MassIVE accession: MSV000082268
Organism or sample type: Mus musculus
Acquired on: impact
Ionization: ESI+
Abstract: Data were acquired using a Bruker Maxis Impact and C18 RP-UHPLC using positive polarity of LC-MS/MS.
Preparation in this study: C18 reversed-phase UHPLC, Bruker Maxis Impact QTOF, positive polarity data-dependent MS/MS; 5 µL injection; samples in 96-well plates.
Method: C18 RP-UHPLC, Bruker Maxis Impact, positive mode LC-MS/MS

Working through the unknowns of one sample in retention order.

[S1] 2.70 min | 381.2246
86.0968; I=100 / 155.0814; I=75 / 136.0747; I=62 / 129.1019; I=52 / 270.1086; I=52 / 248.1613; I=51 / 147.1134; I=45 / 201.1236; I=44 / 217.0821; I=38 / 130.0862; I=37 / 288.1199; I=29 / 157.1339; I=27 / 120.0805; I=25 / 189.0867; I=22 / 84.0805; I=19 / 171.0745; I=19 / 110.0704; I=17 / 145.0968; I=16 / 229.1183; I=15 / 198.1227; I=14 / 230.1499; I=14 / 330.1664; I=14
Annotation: Fragments with one fitting formula: 86.0968 C5H12N+, 84.0805 C5H10N+.

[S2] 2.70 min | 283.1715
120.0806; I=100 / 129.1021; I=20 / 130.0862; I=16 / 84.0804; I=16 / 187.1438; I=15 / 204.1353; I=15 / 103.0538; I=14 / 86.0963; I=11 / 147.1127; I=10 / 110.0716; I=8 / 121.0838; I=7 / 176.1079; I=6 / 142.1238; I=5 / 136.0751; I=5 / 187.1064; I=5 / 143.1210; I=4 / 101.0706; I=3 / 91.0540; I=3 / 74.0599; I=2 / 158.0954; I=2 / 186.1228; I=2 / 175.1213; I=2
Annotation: Fragments with one fitting formula: 86.0963 C5H12N+, 84.0804 C5H10N+.

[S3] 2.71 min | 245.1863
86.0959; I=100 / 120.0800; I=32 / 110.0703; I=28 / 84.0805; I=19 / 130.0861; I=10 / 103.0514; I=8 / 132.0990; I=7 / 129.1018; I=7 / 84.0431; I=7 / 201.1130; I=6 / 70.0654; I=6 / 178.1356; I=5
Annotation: Likely H-Ile-Leu-OH, CCC(C)C(N)C(=O)NC(CC(C)C)C(=O)O or a close isomer (C12H24N2O3, [M+H]+).
Peak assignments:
- 130.0861: C6H12NO2+ (C6H13NO lost)
- 103.0514: C3H7N2O2+ (C9H18O lost)
- 86.0959: C5H12N+ (C7H13NO3 lost)
- 84.0805: C5H10N+ (C7H15NO3 lost)
- 84.0431: C4H6NO+ (C8H19NO2 lost)
- 70.0654: C4H8N+ (C8H17NO3 lost)
Candidates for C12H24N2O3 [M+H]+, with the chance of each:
- Leucylleucine, CC(C)CC(N)C(=O)NC(CC(C)C)C(=O)O, p=30%
- H-Leu-Ile-OH, CCC(C)C(NC(=O)C(N)CC(C)C)C(=O)O, p=8%
- H-Ile-Leu-OH, CCC(C)C(N)C(=O)NC(CC(C)C)C(=O)O, p=6%
- Isoleucylisoleucine, CCC(C)C(N)C(=O)NC(C(=O)O)C(C)CC, p=4%
- none of these, p=52%

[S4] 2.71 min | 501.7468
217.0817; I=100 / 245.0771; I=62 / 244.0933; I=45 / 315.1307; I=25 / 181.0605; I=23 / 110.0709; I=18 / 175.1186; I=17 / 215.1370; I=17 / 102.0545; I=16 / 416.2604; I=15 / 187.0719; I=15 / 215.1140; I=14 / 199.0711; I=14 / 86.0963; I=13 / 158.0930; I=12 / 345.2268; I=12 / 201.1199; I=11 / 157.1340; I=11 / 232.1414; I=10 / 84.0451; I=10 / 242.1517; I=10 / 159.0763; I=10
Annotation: Fragments with one fitting formula: 102.0545 C4H8NO2+, 86.0963 C5H12N+, 84.0451 C4H6NO+.

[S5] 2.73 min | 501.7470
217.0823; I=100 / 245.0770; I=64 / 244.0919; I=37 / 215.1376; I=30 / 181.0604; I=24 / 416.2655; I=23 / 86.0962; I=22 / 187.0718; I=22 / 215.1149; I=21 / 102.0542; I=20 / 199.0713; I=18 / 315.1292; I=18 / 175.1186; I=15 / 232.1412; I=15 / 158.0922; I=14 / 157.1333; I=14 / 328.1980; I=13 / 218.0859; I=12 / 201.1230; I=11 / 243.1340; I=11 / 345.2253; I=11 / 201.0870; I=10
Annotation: Fragments with one fitting formula: 102.0542 C4H8NO2+, 86.0962 C5H12N+.

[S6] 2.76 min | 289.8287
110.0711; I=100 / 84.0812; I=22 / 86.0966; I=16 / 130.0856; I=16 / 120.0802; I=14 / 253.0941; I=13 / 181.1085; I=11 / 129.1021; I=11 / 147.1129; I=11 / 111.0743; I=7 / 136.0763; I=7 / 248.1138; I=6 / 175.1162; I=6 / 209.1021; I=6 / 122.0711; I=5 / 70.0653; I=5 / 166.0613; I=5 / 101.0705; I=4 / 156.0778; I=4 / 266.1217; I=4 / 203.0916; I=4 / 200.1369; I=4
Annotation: Fragments with one fitting formula: 86.0966 C5H12N+, 84.0812 C5H10N+, 70.0653 C4H8N+.

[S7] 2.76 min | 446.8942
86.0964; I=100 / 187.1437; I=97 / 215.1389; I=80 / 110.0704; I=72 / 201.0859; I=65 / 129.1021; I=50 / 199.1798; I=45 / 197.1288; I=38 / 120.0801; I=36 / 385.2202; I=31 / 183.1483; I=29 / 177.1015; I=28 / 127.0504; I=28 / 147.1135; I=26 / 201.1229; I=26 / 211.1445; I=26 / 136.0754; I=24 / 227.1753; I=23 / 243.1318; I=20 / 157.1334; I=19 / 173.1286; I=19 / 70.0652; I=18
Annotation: Fragments with one fitting formula: 86.0964 C5H12N+, 70.0652 C4H8N+.

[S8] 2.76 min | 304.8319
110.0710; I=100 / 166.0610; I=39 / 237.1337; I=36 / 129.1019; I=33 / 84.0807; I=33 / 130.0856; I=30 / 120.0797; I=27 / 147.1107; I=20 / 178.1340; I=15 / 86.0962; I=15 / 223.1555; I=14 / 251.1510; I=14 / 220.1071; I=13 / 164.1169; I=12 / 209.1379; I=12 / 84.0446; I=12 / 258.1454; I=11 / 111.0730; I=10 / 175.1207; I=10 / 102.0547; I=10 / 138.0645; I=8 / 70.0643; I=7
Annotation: Fragments with one fitting formula: 102.0547 C4H8NO2+, 86.0962 C5H12N+, 84.0807 C5H10N+, 70.0643 C4H8N+.
